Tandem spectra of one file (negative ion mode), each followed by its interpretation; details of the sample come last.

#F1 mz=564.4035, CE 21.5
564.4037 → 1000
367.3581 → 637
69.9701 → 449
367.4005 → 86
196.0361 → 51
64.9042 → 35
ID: Tentatively the lipid LPE 24:0 (C29H60NO7P, [M-H]-). Retention time: 652 s.
Peak formulas, by exact mass: 564.4037: C29H59NO7P- (precursor); 367.3581: C24H47O2- (C5H12NO5P lost)

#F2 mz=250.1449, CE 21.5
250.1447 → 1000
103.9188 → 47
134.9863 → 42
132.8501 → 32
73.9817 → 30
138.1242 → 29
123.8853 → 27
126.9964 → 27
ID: Reads as inorganic or metal-containing ion. A better scan would help confirm this. Retention time: 653 s.

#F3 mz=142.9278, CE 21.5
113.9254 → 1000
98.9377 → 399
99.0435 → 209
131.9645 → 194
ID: Reads as inorganic or metal-containing ion. Retention time: 656 s.

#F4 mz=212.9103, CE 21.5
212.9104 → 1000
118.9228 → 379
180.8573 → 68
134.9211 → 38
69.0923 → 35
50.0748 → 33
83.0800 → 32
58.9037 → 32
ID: Reads as inorganic or metal-containing ion. A better scan would help confirm this. Retention time: 660 s.

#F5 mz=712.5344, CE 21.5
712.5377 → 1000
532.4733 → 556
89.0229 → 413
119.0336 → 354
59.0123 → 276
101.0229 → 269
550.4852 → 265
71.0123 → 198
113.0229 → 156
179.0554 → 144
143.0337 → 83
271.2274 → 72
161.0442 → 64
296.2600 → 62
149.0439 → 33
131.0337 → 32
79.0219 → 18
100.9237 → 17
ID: Composition C40H74NO9-; not identified further. Retention time: 658 s.

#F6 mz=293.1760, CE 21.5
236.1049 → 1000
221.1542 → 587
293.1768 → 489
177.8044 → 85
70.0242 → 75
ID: Likely formula C17H26O4 ([M-H]-, ion C17H25O4-). Class: Prenol lipids. Retention time: 659 s.
Peak formulas, by exact mass: 293.1768: C17H25O4- (precursor); 236.1049: C13H16O4-•; 221.1542: C14H21O2- (C3H4O2 lost)

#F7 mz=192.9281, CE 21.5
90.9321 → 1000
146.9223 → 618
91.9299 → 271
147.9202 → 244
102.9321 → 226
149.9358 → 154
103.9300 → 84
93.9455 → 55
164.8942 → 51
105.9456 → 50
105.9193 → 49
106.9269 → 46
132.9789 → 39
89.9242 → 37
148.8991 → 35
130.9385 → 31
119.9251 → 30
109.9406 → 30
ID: Reads as inorganic or metal-containing ion. Retention time: 651 s.

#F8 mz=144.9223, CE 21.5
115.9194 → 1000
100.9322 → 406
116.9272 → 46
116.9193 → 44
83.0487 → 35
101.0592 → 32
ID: Reads as inorganic or metal-containing ion. Retention time: 656 s.

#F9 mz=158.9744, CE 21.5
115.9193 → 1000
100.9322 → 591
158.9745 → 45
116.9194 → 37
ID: Reads as inorganic or metal-containing ion. Retention time: 660 s.

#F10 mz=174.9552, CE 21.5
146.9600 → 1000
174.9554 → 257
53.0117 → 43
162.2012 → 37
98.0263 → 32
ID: Reads as inorganic or metal-containing ion. A better scan would help confirm this. Retention time: 655 s.

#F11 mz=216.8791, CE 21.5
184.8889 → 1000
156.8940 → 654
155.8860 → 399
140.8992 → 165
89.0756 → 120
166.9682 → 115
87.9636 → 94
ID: Reads as inorganic or metal-containing ion. Retention time: 650 s.

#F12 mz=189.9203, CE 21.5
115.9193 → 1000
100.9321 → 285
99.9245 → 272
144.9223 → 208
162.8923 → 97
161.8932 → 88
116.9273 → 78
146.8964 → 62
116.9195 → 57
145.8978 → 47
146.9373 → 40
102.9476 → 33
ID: Reads as inorganic or metal-containing ion. Retention time: 652 s.

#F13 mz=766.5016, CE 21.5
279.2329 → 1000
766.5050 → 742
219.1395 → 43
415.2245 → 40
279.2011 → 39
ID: Likely formula C42H74NO9P ([M-H]-, ion C42H73NO9P-). Class: Glycerophospholipids. Retention time: 653 s.
Peak formulas, by exact mass: 766.5050: C42H73NO9P- (precursor); 279.2329: C18H31O2-; 219.1395: C14H19O2-
Candidates for C42H74NO9P [M-H]-, with the chance of each: CCCCCC=CCC=CCCCCCCCC(=O)OCC(COP(=O)(O)OCCNC=O)OC(=O)CCCCCCCC=CCC=CCCCCC (in silico) (15%); other (85%)

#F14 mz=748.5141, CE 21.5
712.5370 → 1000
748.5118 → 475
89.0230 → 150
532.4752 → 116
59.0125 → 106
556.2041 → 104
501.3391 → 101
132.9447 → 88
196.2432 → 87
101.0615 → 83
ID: Probably HexCer 34:2;O3, C40H75NO9, as [M+Cl]-. A better scan would help confirm this. Retention time: 659 s.
Peak formulas, by exact mass: 748.5118: C40H75ClNO9- (precursor); 712.5370: C40H74NO9- (HCl lost); 101.0615: C5H9O2-

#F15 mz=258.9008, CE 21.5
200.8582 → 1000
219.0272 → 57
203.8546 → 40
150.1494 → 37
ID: Reads as inorganic or metal-containing ion. Retention time: 652 s.

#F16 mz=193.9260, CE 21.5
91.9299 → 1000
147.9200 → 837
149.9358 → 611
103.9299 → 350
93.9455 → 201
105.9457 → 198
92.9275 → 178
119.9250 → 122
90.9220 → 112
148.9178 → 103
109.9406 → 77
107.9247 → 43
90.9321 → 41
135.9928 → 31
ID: Reads as inorganic or metal-containing ion. Retention time: 650 s.

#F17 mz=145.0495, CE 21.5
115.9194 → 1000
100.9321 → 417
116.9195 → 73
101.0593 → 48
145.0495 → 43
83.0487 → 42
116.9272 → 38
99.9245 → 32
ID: Reads as inorganic or metal-containing ion. The spectrum may be mixed. Retention time: 655 s.

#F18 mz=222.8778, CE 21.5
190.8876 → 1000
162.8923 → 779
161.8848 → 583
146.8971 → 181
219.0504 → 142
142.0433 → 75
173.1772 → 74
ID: Reads as inorganic or metal-containing ion. Retention time: 652 s.

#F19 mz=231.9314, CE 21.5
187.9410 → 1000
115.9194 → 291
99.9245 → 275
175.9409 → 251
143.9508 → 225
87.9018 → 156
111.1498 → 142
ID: Reads as inorganic or metal-containing ion. Retention time: 657 s.

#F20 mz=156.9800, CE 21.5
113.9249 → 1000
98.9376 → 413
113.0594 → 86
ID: Reads as inorganic or metal-containing ion. Retention time: 654 s.

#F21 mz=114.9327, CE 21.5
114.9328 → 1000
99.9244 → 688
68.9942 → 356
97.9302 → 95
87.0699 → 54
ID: Reads as inorganic or metal-containing ion. A better scan would help confirm this. Retention time: 659 s.

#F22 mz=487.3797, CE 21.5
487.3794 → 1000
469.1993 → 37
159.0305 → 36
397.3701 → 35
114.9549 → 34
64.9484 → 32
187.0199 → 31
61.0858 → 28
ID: Tentative composition C31H51O4-. Retention time: 655 s.

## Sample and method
Sample origin: Solanum lycopersicum
MS platform: Thermo Q Exactive Plus Orbitrap
Preparation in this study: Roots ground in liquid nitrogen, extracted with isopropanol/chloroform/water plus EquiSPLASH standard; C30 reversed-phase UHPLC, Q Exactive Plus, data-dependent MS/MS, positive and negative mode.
Material: roots
Treatment: hypoxia (48 h waterlogging)
Method: C30 reversed phase, negative mode
Extract: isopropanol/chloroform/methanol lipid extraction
Strain: Moneymaker
Data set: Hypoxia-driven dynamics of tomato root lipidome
